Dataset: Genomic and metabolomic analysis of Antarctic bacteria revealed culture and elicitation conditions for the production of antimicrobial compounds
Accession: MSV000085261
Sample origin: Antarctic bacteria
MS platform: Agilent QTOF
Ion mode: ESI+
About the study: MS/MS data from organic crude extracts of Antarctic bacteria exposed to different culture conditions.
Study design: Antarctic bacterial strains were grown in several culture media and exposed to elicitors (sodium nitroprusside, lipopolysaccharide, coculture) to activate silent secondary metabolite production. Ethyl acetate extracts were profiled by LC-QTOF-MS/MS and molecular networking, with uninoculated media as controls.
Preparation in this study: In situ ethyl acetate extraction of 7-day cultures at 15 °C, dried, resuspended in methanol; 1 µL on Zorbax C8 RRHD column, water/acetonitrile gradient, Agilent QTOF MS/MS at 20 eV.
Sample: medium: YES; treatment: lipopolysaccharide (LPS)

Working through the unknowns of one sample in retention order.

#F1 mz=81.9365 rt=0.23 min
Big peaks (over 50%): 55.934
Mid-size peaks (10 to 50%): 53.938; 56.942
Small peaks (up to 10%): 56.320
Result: Likely inorganic or metal-containing ion.

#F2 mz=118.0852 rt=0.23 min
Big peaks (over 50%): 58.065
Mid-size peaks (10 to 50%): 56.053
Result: Mass differences fit C2H4O2 to 58.065. Ion formula C5H12NO2+; adduct and structure open. A better scan would help confirm this.

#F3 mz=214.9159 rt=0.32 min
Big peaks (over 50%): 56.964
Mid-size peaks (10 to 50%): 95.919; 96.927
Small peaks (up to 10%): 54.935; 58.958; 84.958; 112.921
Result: Likely inorganic or metal-containing ion.

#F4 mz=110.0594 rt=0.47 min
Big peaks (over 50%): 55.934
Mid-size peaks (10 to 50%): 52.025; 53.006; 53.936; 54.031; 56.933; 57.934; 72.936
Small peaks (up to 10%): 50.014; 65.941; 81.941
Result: Tentative composition C6H8NO+. Much of the strong signal is not assigned to this ion.

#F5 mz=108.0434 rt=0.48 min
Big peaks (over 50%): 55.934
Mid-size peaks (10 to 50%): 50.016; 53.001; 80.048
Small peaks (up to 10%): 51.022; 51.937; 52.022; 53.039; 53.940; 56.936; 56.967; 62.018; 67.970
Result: Mass differences fit CO to 80.048. Ion formula C6H6NO+; adduct and structure open. A better scan would help confirm this. Much of the strong signal is not assigned to this ion.

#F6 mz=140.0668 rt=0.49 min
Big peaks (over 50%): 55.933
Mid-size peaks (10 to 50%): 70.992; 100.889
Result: Ion formula C5H11NNaO2+; adduct and structure open. This ion alone may not settle the call. Much of the strong signal is not assigned to this ion.

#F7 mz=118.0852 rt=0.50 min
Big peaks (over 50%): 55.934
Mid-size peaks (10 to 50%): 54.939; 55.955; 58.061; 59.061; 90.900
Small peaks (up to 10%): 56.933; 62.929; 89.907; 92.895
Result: Ion formula C5H12NO2+; adduct and structure open. A better scan would help confirm this. Much of the strong signal is not assigned to this ion.

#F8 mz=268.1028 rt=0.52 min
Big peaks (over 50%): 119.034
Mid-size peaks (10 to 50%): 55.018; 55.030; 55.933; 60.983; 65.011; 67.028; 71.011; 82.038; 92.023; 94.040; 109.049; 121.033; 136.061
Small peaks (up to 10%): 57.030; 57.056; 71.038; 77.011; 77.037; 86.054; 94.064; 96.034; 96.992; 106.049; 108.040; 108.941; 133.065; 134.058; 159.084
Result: Mass differences fit C5H8O4 to 136.061. [M+H]+ of C10H13N5O4, probably Adenosine, Nc1ncnc2c1ncn2C1OC(CO)C(O)C1O. Class: Purine nucleosides.
Ranked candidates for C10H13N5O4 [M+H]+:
  Adenosine, Nc1ncnc2c1ncn2C1OC(CO)C(O)C1O (0.76)
  none of these (0.24)
